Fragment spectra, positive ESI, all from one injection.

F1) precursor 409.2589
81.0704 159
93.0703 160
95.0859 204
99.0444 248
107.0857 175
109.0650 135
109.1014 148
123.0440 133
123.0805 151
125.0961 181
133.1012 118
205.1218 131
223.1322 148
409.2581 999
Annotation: Best ion formula, uncertain: C23H37O6+. The call may need more than this one scan. Elutes at 4.6 min.
Peak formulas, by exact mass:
- 409.2581 precursor
- 223.1322 C13H19O3+
- 205.1218 C13H17O2+
- 123.0440 C7H7O2+
- 109.1014 C8H13+
- 109.0650 C7H9O+
- 107.0857 C8H11+
- 99.0444 C5H7O2+
- 95.0859 C7H11+
- 93.0703 C7H9+
- 81.0704 C6H9+

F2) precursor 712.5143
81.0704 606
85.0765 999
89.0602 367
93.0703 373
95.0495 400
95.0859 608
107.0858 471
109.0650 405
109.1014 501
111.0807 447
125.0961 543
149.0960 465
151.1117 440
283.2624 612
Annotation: Low-mass fragments fit 151.1117 C10H15O+, 111.0807 C7H11O+, 109.1014 C8H13+, 109.0650 C7H9O+, 107.0858 C8H11+, 95.0859 C7H11+, 95.0495 C6H7O+, 93.0703 C7H9+, 89.0602 C4H9O2+, 85.0765 C4H9N2+, 81.0704 C6H9+. Commonly read as 89.0602 (polyethylene glycol unit), though other structures fit. No formula scored well. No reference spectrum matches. Elutes at 5.8 min.

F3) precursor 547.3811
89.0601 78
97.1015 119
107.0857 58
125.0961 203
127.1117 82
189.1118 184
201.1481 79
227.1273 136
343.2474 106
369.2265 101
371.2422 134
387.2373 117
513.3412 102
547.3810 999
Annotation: Likely formula C27H56O9 ([M+Na]+, ion C27H56NaO9+). Likely class: Organooxygen compounds. Another ion of the same compound would help confirm this. Elutes at 5.4 min.
Peak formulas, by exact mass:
- 547.3810 precursor
- 227.1273 C12H19O4+
- 201.1481 C11H21O3+
- 189.1118 C9H17O4+
- 127.1117 C8H15O+
- 107.0857 C8H11+
- 97.1015 C7H13+
- 89.0601 C4H9O2+

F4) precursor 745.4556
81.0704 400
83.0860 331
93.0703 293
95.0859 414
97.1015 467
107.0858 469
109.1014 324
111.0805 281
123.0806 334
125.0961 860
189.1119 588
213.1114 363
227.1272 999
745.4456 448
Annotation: Low-mass fragments fit 111.0805 C7H11O+, 109.1014 C8H13+, 107.0858 C8H11+, 97.1015 C7H13+, 95.0859 C7H11+, 93.0703 C7H9+, 83.0860 C6H11+, 81.0704 C6H9+. Formula candidates: C35H69O16+ (96% of fragment height). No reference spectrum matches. Elutes at 5.0 min.

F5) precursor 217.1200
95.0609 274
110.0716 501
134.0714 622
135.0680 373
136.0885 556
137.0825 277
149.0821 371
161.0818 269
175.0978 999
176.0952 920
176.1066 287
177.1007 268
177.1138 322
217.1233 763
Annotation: Low-mass fragments fit 149.0821 C7H9N4+, 134.0714 C7H8N3+, 95.0609 C5H7N2+. No formula scored well. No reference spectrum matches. Elutes at 7.2 min.

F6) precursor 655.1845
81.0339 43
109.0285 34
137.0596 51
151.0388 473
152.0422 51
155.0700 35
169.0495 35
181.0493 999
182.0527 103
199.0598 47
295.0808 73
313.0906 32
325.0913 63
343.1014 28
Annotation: Best ion formula, uncertain: C29H35O17+. Elutes at 2.6 min.
Peak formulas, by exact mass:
- 325.0913 C15H17O8+
- 295.0808 C14H15O7+
- 199.0598 C9H11O5+
- 181.0493 C9H9O4+
- 151.0388 C8H7O3+
- 137.0596 C8H9O2+
- 81.0339 C5H5O+

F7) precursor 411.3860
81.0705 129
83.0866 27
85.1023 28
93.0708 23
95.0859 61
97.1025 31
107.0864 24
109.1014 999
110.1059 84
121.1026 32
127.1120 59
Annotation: Low-mass fragments fit 127.1120 C8H15O+, 109.1014 C8H13+, 95.0859 C7H11+, 81.0705 C6H9+. No formula scored well. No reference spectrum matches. Elutes at 6.2 min.

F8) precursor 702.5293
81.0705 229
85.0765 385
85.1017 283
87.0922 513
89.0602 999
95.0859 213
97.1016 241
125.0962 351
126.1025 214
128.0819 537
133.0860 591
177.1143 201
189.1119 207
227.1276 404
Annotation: Low-mass fragments fit 128.0819 C5H10N3O+, 126.1025 C6H12N3+, 97.1016 C7H13+, 95.0859 C7H11+, 89.0602 C4H9O2+, 87.0922 C4H11N2+, 85.1017 C6H13+, 85.0765 C4H9N2+, 81.0705 C6H9+. Commonly read as 89.0602 (polyethylene glycol unit), though other structures fit. No formula scored well. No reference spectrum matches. Elutes at 6.1 min.

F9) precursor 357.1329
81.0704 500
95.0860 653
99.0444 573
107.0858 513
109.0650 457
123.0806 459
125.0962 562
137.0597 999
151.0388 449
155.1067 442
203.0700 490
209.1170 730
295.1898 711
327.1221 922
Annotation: Mass differences fit CH2O to 327.1221. Formula candidates: C20H21O6+ (90% of fragment height). If C20H21O6+: fragments: 327.1221 C19H19O5+, 209.1170 C12H17O3+, 203.0700 C12H11O3+, 155.1067 C9H15O2+, 151.0388 C8H7O3+, 137.0597 C8H9O2+, 109.0650 C7H9O+, 107.0858 C8H11+, 99.0444 C5H7O2+, 95.0860 C7H11+, 81.0704 C6H9+. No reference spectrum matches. Elutes at 3.5 min.

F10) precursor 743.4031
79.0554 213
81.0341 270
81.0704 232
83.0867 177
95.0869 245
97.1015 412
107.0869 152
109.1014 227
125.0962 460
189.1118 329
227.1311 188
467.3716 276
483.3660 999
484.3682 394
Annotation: Low-mass fragments fit 109.1014 C8H13+, 97.1015 C7H13+, 81.0704 C6H9+, 81.0341 C5H5O+. No formula scored well. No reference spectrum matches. Elutes at 7.8 min.

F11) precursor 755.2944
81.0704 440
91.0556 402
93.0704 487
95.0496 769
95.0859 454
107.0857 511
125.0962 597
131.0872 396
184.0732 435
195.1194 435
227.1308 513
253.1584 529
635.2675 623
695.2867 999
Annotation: Low-mass fragments fit 107.0857 C8H11+, 95.0859 C7H11+, 95.0496 C6H7O+, 93.0704 C7H9+, 81.0704 C6H9+. No formula scored well. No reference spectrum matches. Elutes at 4.6 min.

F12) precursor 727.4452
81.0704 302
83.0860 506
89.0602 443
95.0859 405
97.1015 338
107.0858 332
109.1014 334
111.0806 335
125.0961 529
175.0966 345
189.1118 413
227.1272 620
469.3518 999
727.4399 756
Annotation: Formula candidates: C35H67O15+ (100% of fragment height). If right, neutral C35H66O15, [M+H]+. If C35H67O15+: fragments: 469.3518 C27H49O6+, 227.1272 C12H19O4+, 189.1118 C9H17O4+, 175.0966 C8H15O4+, 111.0806 C7H11O+, 109.1014 C8H13+, 107.0858 C8H11+, 97.1015 C7H13+, 95.0859 C7H11+, 89.0602 C4H9O2+, 83.0860 C6H11+, 81.0704 C6H9+. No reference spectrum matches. Elutes at 5.4 min.

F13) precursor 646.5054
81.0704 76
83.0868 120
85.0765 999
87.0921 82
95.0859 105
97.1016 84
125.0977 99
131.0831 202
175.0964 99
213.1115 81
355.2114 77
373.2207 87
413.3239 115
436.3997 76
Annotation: Low-mass fragments fit 97.1016 C7H13+, 95.0859 C7H11+, 87.0921 C4H11N2+, 85.0765 C4H9N2+, 81.0704 C6H9+. No formula scored well. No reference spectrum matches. Elutes at 6.0 min.

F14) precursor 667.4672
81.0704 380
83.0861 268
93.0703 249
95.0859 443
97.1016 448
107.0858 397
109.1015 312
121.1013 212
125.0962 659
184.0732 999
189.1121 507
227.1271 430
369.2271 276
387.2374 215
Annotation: Low-mass fragments fit 109.1015 C8H13+, 107.0858 C8H11+, 97.1016 C7H13+, 95.0859 C7H11+, 93.0703 C7H9+, 83.0861 C6H11+, 81.0704 C6H9+. Formula candidates: C40H63N2O6+ (92% of fragment height). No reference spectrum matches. Elutes at 5.6 min.

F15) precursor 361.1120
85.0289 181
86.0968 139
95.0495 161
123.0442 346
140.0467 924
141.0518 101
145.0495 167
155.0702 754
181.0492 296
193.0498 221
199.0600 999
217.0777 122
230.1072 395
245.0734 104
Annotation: Mass differences fit C6H10O5 to 199.0600, C6H12O6 to 181.0492. Low-mass fragments fit 155.0702 C8H11O3+, 123.0442 C7H7O2+, 95.0495 C6H7O+, 86.0968 C5H12N+, 85.0289 C4H5O2+. No formula scored well. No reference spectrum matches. Elutes at 1.1 min.

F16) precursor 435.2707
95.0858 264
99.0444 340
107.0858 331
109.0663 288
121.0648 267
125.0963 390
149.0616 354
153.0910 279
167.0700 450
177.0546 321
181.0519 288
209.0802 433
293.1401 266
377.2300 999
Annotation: Low-mass fragments fit 121.0648 C8H9O+, 107.0858 C8H11+, 99.0444 C5H7O2+, 95.0858 C7H11+. No formula scored well. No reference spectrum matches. Elutes at 3.9 min.

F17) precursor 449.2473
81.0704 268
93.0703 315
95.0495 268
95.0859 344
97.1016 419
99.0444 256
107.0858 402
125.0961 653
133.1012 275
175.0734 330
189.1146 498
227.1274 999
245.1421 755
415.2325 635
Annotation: Low-mass fragments fit 107.0858 C8H11+, 99.0444 C5H7O2+, 97.1016 C7H13+, 95.0859 C7H11+, 95.0495 C6H7O+, 93.0703 C7H9+, 81.0704 C6H9+. No formula scored well. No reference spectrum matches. Elutes at 4.5 min.

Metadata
Source given for the study: drinking fountain
Acquired on: Q Exactive
Preparation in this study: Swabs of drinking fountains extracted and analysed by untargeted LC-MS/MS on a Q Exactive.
Material: drinking fountain swab
Setting: public drinking fountain
Title: Wide MS Course Human Habitat Group 5
Tags: Metabolomics, Meta-metabolimcs
Accession: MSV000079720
